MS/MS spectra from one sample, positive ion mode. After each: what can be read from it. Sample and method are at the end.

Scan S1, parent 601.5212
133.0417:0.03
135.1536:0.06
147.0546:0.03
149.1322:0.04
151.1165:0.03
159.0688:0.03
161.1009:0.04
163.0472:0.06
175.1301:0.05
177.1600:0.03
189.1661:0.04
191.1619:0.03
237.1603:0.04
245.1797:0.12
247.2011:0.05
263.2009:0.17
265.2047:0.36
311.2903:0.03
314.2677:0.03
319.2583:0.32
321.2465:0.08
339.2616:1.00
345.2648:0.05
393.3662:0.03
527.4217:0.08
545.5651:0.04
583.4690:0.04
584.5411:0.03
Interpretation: Tentative composition C39H69O4+. A better scan would help confirm this. Some main peaks are unassigned, so the spectrum may be mixed. Retention 15.8 min.

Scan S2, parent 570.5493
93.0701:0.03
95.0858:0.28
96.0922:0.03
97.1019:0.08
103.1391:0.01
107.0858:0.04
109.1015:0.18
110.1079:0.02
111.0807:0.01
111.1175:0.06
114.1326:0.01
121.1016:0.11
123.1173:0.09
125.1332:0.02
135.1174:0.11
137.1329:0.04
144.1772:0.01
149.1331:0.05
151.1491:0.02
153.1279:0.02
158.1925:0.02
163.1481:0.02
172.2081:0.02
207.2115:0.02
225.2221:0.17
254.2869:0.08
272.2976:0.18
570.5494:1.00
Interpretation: Small ions: 153.1279 C10H17O+, 151.1491 C11H19+, 149.1331 C11H17+, 137.1329 C10H17+, 135.1174 C10H15+, 125.1332 C9H17+, 123.1173 C9H15+, 121.1016 C9H13+, 111.1175 C8H15+, 109.1015 C8H13+, 107.0858 C8H11+, 97.1019 C7H13+, 95.0858 C7H11+, 93.0701 C7H9+. Retention 15.8 min.

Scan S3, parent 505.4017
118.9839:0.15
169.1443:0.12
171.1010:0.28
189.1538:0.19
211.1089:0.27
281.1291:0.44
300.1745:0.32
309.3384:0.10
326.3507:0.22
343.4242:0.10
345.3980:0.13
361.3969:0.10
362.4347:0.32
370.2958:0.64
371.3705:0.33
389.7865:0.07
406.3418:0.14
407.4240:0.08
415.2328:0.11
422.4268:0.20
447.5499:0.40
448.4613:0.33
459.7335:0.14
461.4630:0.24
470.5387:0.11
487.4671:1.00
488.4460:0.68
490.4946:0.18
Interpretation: Tentative composition C30H53N2O4+. A better scan would help confirm this. Some main peaks are unassigned, so the spectrum may be mixed. Retention 15.8 min.

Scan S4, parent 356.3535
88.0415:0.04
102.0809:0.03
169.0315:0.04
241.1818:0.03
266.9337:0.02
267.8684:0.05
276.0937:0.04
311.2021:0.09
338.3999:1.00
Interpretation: Ion formula C22H46NO2+; adduct and structure open. Some main peaks are unassigned, so the spectrum may be mixed. Retention 15.8 min.

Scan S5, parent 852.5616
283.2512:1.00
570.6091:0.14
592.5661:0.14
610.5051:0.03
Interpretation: Tentative composition C43H83NO13P+. A better scan would help confirm this. Retention 15.8 min.

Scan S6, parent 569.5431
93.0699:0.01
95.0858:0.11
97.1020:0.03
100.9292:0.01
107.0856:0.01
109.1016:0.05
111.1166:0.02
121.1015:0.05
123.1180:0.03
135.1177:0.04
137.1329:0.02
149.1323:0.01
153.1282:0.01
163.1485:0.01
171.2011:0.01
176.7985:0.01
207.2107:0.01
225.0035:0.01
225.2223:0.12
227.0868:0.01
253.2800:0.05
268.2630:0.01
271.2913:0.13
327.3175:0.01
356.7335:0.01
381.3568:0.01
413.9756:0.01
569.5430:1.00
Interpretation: Small ions: 163.1485 C12H19+, 153.1282 C10H17O+, 137.1329 C10H17+, 135.1177 C10H15+, 121.1015 C9H13+, 109.1016 C8H13+, 107.0856 C8H11+, 95.0858 C7H11+, 93.0699 C7H9+. Retention 15.8 min.

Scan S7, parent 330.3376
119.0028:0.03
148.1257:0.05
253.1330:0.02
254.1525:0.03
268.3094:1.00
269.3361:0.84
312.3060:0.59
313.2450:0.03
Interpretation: Ion formula C20H44NO2+; adduct and structure open. A better scan would help confirm this. Some main peaks are unassigned, so the spectrum may be mixed. Retention 15.9 min.

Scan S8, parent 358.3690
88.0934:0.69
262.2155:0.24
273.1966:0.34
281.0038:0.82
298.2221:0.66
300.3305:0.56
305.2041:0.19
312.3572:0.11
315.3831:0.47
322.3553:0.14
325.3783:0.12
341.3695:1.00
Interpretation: Tentative composition C22H48NO2+. Retention 15.9 min.

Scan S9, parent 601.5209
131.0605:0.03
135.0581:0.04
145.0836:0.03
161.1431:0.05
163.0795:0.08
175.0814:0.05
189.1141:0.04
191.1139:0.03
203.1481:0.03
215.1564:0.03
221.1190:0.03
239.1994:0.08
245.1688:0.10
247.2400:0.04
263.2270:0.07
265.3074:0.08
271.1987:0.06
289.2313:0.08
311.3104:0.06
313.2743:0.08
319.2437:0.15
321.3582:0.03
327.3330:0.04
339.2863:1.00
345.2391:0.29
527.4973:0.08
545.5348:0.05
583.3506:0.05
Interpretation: Tentative composition C39H69O4+. Retention 15.9 min.

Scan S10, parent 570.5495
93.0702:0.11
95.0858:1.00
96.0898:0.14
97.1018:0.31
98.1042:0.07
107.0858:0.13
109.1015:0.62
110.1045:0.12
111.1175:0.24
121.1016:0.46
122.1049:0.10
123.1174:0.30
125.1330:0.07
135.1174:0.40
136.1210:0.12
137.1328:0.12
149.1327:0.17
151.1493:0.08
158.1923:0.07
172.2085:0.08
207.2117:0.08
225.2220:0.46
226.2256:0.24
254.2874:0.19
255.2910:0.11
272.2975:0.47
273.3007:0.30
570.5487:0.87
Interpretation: Small ions: 149.1327 C11H17+, 137.1328 C10H17+, 135.1174 C10H15+, 125.1330 C9H17+, 123.1174 C9H15+, 121.1016 C9H13+, 111.1175 C8H15+, 109.1015 C8H13+, 107.0858 C8H11+, 97.1018 C7H13+, 95.0858 C7H11+, 93.0702 C7H9+. Retention 16.0 min.

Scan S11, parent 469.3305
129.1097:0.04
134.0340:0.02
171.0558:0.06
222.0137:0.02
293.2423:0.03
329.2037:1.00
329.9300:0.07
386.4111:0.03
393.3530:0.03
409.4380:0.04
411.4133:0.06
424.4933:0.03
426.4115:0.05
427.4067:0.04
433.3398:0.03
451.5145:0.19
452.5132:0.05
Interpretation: Tentative composition C28H46NaO4+. Another ion of the same compound would help confirm this. Some main peaks are unassigned, so the spectrum may be mixed. Retention 16.0 min.

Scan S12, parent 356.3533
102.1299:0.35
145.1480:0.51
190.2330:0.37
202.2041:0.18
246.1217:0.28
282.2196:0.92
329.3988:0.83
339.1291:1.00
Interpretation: Ion formula C22H46NO2+; adduct and structure open. Some main peaks are unassigned, so the spectrum may be mixed. Retention 16.0 min.

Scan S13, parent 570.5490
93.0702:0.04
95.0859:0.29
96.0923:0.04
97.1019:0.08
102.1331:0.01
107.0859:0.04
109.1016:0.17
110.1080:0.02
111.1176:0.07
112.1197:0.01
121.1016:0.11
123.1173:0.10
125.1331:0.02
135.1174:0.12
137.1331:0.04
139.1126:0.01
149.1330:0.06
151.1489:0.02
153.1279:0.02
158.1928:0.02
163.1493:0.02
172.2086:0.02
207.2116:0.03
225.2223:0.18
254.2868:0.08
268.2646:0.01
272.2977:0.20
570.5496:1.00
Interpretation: Small ions: 153.1279 C10H17O+, 151.1489 C11H19+, 149.1330 C11H17+, 137.1331 C10H17+, 135.1174 C10H15+, 125.1331 C9H17+, 123.1173 C9H15+, 121.1016 C9H13+, 111.1176 C8H15+, 109.1016 C8H13+, 107.0859 C8H11+, 97.1019 C7H13+, 95.0859 C7H11+, 93.0702 C7H9+. Retention 16.0 min.

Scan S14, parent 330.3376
69.9881:0.04
101.9241:0.03
147.0560:0.03
204.0965:0.05
222.1509:0.06
249.2491:0.04
253.2307:0.05
255.3126:0.02
268.3011:1.00 = C18H38N+ loss of C2H6O2
312.3887:0.36
Interpretation: Likely formula C20H43NO2 ([M+H]+, ion C20H44NO2+). Retention 16.1 min.

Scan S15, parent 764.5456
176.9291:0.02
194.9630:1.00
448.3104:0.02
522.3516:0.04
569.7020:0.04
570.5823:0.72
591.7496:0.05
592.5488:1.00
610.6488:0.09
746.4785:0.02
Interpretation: Tentative composition C40H79NO10P+. A better scan would help confirm this. Retention 16.1 min.

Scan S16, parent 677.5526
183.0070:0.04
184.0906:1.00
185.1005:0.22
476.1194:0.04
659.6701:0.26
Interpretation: Tentative composition C45H73O4+. A better scan would help confirm this. Some main peaks are unassigned, so the spectrum may be mixed. Retention 16.1 min.

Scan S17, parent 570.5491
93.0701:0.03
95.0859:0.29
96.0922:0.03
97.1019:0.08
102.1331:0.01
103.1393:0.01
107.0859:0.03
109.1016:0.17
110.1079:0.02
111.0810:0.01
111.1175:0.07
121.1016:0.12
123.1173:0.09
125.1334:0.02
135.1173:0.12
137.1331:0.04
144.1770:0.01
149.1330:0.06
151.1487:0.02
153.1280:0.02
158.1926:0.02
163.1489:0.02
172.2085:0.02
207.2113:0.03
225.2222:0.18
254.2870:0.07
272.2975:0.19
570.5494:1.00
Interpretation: Small ions: 163.1489 C12H19+, 153.1280 C10H17O+, 151.1487 C11H19+, 149.1330 C11H17+, 137.1331 C10H17+, 135.1173 C10H15+, 123.1173 C9H15+, 121.1016 C9H13+, 111.1175 C8H15+, 109.1016 C8H13+, 107.0859 C8H11+, 97.1019 C7H13+, 95.0859 C7H11+, 93.0701 C7H9+. Retention 16.1 min.

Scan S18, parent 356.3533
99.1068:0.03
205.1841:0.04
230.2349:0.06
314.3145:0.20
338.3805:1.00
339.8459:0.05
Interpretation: Ion formula C22H46NO2+; adduct and structure open. Some main peaks are unassigned, so the spectrum may be mixed. Retention 16.1 min.

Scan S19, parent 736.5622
104.1074:0.23 = C5H14NO+
143.8140:0.02
184.0740:1.00 = C5H15NO4P+
197.0265:0.02
323.9591:0.03
424.0141:0.02
452.7481:0.02
466.9816:0.02
500.1077:0.02
595.4741:0.04
718.5189:0.06
Interpretation: Tentative composition C38H79N3O8P+. Retention 16.2 min.

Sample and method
Organism or sample type: Homo sapiens
Mass spectrometer: LTQ Orbitrap Velos
Study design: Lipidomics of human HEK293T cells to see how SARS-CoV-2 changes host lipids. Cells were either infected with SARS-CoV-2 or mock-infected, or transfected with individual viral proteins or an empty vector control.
Material: cells
Treatment: viral protein NSP5 C145A mutant plasmid
Time: 48 h
Strain: HEK293T
Dataset: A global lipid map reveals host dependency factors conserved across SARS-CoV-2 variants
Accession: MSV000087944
